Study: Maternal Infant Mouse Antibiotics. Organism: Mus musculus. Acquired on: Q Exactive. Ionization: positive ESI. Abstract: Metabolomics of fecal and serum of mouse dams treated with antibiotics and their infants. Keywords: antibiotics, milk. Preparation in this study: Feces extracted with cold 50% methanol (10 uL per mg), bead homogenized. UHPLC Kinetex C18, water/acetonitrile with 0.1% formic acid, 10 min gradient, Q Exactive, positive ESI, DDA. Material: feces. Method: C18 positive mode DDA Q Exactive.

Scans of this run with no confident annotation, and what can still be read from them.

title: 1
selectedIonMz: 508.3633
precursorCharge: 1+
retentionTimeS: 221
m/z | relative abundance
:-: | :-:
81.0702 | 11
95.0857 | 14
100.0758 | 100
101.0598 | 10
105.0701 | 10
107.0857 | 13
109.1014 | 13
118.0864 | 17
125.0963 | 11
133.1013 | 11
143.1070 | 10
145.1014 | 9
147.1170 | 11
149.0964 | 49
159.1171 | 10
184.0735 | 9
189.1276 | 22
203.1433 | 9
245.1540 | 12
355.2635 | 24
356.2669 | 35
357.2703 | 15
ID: Best ion formula, uncertain: C29H50NO6+. Estimated probability 0.79.
Assigned peaks: 81.0702: C6H9+; 95.0857: C7H11+; 100.0758: C5H10NO+; 101.0598: C5H9O2+; 105.0701: C8H9+; 107.0857: C8H11+; 109.1014: C8H13+; 118.0864: C5H12NO2+; 125.0963: C8H13O+; 133.1013: C10H13+; 143.1070: C8H15O2+; 145.1014: C11H13+; 147.1170: C11H15+; 149.0964: C10H13O+; 159.1171: C12H15+; 189.1276: C13H17O+; 203.1433: C14H19O+; 245.1540: C16H21O2+

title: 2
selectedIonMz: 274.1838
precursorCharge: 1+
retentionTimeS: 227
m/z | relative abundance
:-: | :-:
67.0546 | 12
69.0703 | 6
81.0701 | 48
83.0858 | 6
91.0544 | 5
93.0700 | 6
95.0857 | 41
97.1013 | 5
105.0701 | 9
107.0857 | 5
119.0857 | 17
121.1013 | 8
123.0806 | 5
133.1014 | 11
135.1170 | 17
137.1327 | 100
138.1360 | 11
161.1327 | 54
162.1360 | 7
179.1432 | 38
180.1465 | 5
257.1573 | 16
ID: Best ion formula, uncertain: C14H28NO2S+. Estimated probability 0.71.
Assigned peaks: 67.0546: C5H7+; 69.0703: C5H9+; 81.0701: C6H9+; 83.0858: C6H11+; 91.0544: C7H7+; 93.0700: C7H9+; 95.0857: C7H11+; 97.1013: C7H13+; 105.0701: C8H9+; 107.0857: C8H11+; 119.0857: C9H11+; 123.0806: C8H11O+; 133.1014: C10H13+; 135.1170: C10H15+; 137.1327: C10H17+; 161.1327: C12H17+; 179.1432: C12H19O+; 257.1573: C14H25O2S+

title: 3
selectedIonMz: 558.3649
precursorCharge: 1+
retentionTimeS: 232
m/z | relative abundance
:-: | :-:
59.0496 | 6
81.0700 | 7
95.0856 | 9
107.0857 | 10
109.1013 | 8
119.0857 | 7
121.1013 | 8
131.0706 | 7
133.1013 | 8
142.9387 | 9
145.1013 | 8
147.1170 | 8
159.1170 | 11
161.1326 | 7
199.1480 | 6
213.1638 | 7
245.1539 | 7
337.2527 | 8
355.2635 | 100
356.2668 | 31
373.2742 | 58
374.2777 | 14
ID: C29H52NO9+; most likely C29H48O9 as [M+NH4]+. No structure assigned. Some main peaks are unassigned, so the spectrum may be mixed.
